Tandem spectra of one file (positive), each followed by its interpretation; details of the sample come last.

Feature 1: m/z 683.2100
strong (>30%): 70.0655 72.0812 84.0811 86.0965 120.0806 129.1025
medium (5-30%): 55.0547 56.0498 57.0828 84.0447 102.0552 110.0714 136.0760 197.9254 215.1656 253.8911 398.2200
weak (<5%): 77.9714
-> Formula candidates: C21H39N4O21+, score 0.28. Low-mass fragments fit 136.0760 C8H10NO+, 129.1025 C6H13N2O+, 120.0806 C8H10N+, 110.0714 C5H8N3+, 102.0552 C4H8NO2+, 86.0965 C5H12N+, 84.0811 C5H10N+, 84.0447 C4H6NO+, 72.0812 C4H10N+, 70.0655 C4H8N+, 56.0498 C3H6N+, 55.0547 C4H7+. Commonly read as 136.0760 (tyrosine immonium), 120.0806 (phenylalanine immonium), 110.0714 (histidine immonium), though other structures fit. It comes off at 231 s.

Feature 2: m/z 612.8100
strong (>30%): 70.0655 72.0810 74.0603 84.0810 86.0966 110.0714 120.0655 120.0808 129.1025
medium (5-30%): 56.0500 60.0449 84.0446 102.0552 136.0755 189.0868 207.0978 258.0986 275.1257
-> Low-mass fragments fit 129.1025 C6H13N2O+, 120.0808 C8H10N+, 120.0655 C4H10NO3+, 110.0714 C5H8N3+, 102.0552 C4H8NO2+, 86.0966 C5H12N+, 84.0810 C5H10N+, 84.0446 C4H6NO+, 74.0603 C3H8NO+, 72.0810 C4H10N+, 70.0655 C4H8N+, 60.0449 C2H6NO+, 56.0500 C3H6N+. Commonly read as 120.0808 (phenylalanine immonium), 110.0714 (histidine immonium), 86.0966 (leucine or isoleucine immonium), though other structures fit. It comes off at 261 s.

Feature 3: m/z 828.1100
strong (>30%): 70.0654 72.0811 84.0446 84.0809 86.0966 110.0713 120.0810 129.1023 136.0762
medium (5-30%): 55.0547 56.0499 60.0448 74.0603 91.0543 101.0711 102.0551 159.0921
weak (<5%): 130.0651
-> Low-mass fragments fit 159.0921 C10H11N2+, 136.0762 C8H10NO+, 129.1023 C6H13N2O+, 120.0810 C8H10N+, 110.0713 C5H8N3+, 102.0551 C4H8NO2+, 101.0711 C4H9N2O+, 91.0543 C7H7+, 86.0966 C5H12N+, 84.0809 C5H10N+, 84.0446 C4H6NO+, 74.0603 C3H8NO+, 72.0811 C4H10N+, 70.0654 C4H8N+, 60.0448 C2H6NO+, 56.0499 C3H6N+, 55.0547 C4H7+. Commonly read as 136.0762 (tyrosine immonium), 120.0810 (phenylalanine immonium), 110.0713 (histidine immonium), though other structures fit. It comes off at 306 s.

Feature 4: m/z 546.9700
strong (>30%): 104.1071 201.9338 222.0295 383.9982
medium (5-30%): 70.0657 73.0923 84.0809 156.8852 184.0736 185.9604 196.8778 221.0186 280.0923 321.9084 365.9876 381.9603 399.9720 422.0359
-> Low-mass fragments fit 104.1071 C5H14NO+, 84.0809 C5H10N+, 70.0657 C4H8N+. Commonly read as 104.1071 (choline), though other structures fit. It comes off at 15 s.

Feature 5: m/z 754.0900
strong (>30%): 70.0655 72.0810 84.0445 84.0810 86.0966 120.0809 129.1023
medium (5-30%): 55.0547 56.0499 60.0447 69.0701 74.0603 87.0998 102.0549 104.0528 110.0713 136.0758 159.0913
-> Low-mass fragments fit 159.0913 C10H11N2+, 136.0758 C8H10NO+, 129.1023 C6H13N2O+, 120.0809 C8H10N+, 110.0713 C5H8N3+, 102.0549 C4H8NO2+, 86.0966 C5H12N+, 84.0810 C5H10N+, 84.0445 C4H6NO+, 74.0603 C3H8NO+, 72.0810 C4H10N+, 70.0655 C4H8N+, 69.0701 C5H9+, 60.0447 C2H6NO+, 56.0499 C3H6N+, 55.0547 C4H7+. Commonly read as 120.0809 (phenylalanine immonium), 110.0713 (histidine immonium), 86.0966 (leucine or isoleucine immonium), though other structures fit. It comes off at 311 s.

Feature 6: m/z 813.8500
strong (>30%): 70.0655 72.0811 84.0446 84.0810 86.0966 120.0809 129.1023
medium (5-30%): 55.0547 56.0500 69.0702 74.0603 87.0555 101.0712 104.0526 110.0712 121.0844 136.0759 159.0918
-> Low-mass fragments fit 159.0918 C10H11N2+, 136.0759 C8H10NO+, 129.1023 C6H13N2O+, 120.0809 C8H10N+, 110.0712 C5H8N3+, 101.0712 C4H9N2O+, 87.0555 C3H7N2O+, 86.0966 C5H12N+, 84.0810 C5H10N+, 84.0446 C4H6NO+, 74.0603 C3H8NO+, 72.0811 C4H10N+, 70.0655 C4H8N+, 69.0702 C5H9+, 56.0500 C3H6N+, 55.0547 C4H7+. Commonly read as 120.0809 (phenylalanine immonium), 110.0712 (histidine immonium), 86.0966 (leucine or isoleucine immonium), though other structures fit. It comes off at 257 s.

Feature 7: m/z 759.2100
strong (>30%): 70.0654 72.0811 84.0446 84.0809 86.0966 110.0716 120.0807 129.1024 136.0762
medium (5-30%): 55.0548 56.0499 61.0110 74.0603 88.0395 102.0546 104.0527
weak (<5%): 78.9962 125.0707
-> Low-mass fragments fit 136.0762 C8H10NO+, 129.1024 C6H13N2O+, 120.0807 C8H10N+, 110.0716 C5H8N3+, 102.0546 C4H8NO2+, 88.0395 C3H6NO2+, 86.0966 C5H12N+, 84.0809 C5H10N+, 84.0446 C4H6NO+, 74.0603 C3H8NO+, 72.0811 C4H10N+, 70.0654 C4H8N+, 56.0499 C3H6N+, 55.0548 C4H7+. Commonly read as 136.0762 (tyrosine immonium), 120.0807 (phenylalanine immonium), 110.0716 (histidine immonium), though other structures fit. It comes off at 243 s.

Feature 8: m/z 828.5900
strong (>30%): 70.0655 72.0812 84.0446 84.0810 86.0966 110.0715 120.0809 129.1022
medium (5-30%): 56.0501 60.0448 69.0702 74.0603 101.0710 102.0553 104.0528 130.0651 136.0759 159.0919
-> Low-mass fragments fit 159.0919 C10H11N2+, 136.0759 C8H10NO+, 130.0651 C9H8N+, 129.1022 C6H13N2O+, 120.0809 C8H10N+, 110.0715 C5H8N3+, 102.0553 C4H8NO2+, 101.0710 C4H9N2O+, 86.0966 C5H12N+, 84.0810 C5H10N+, 84.0446 C4H6NO+, 74.0603 C3H8NO+, 72.0812 C4H10N+, 70.0655 C4H8N+, 69.0702 C5H9+, 60.0448 C2H6NO+, 56.0501 C3H6N+. Commonly read as 136.0759 (tyrosine immonium), 120.0809 (phenylalanine immonium), 110.0715 (histidine immonium), though other structures fit. It comes off at 296 s.

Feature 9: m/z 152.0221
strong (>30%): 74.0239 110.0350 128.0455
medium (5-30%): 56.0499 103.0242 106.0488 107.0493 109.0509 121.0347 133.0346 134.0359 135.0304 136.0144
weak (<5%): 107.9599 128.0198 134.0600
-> Low-mass fragments fit 74.0239 C2H4NO2+. It comes off at 15 s.

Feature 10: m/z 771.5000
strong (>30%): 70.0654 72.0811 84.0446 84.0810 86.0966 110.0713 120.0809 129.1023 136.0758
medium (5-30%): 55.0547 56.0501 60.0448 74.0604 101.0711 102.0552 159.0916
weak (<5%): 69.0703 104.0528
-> Low-mass fragments fit 159.0916 C10H11N2+, 136.0758 C8H10NO+, 129.1023 C6H13N2O+, 120.0809 C8H10N+, 110.0713 C5H8N3+, 102.0552 C4H8NO2+, 101.0711 C4H9N2O+, 86.0966 C5H12N+, 84.0810 C5H10N+, 84.0446 C4H6NO+, 74.0604 C3H8NO+, 72.0811 C4H10N+, 70.0654 C4H8N+, 60.0448 C2H6NO+, 56.0501 C3H6N+, 55.0547 C4H7+. Commonly read as 136.0758 (tyrosine immonium), 120.0809 (phenylalanine immonium), 110.0713 (histidine immonium), though other structures fit. It comes off at 294 s.

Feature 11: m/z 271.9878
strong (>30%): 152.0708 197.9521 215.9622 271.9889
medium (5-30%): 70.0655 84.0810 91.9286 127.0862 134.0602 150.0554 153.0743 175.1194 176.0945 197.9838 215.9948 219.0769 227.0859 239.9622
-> Ion C11H8Cl2NO3+, likely [M+H]+ of C11H7Cl2NO3; structure open. It comes off at 23 s.

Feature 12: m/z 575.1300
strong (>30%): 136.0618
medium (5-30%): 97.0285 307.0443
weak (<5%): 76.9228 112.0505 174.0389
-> Low-mass fragments fit 136.0618 C5H6N5+, 97.0285 C5H5O2+. Commonly read as 136.0618 (protonated adenine), though other structures fit. It comes off at 20 s.

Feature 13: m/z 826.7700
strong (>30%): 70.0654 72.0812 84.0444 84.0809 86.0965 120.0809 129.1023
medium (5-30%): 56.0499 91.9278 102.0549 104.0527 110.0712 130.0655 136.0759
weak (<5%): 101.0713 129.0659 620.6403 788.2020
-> Low-mass fragments fit 136.0759 C8H10NO+, 130.0655 C9H8N+, 129.1023 C6H13N2O+, 120.0809 C8H10N+, 110.0712 C5H8N3+, 102.0549 C4H8NO2+, 86.0965 C5H12N+, 84.0809 C5H10N+, 84.0444 C4H6NO+, 72.0812 C4H10N+, 70.0654 C4H8N+, 56.0499 C3H6N+. Commonly read as 120.0809 (phenylalanine immonium), 110.0712 (histidine immonium), 86.0965 (leucine or isoleucine immonium), though other structures fit. It comes off at 231 s.

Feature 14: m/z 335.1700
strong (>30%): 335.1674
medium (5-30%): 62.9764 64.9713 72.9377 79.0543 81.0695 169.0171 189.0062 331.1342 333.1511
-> Low-mass fragments fit 81.0695 C6H9+, 79.0543 C6H7+. It comes off at 497 s.

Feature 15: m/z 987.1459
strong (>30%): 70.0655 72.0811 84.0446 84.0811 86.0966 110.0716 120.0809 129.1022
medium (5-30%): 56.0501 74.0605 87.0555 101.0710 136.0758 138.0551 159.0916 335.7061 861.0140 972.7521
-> Low-mass fragments fit 159.0916 C10H11N2+, 138.0551 C7H8NO2+, 136.0758 C8H10NO+, 129.1022 C6H13N2O+, 120.0809 C8H10N+, 110.0716 C5H8N3+, 101.0710 C4H9N2O+, 87.0555 C3H7N2O+, 86.0966 C5H12N+, 84.0811 C5H10N+, 84.0446 C4H6NO+, 74.0605 C3H8NO+, 72.0811 C4H10N+, 70.0655 C4H8N+, 56.0501 C3H6N+. Commonly read as 136.0758 (tyrosine immonium), 120.0809 (phenylalanine immonium), 110.0716 (histidine immonium), though other structures fit. It comes off at 325 s.

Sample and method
Species: Mus musculus
Acquired on: Q Exactive
Sample metadata: method: reverse phase C18, positive ESI, Q Exactive; extract: methanol-water (1:1); material: colon
Study: ABX 3D Mouse Plates 1-16
Repository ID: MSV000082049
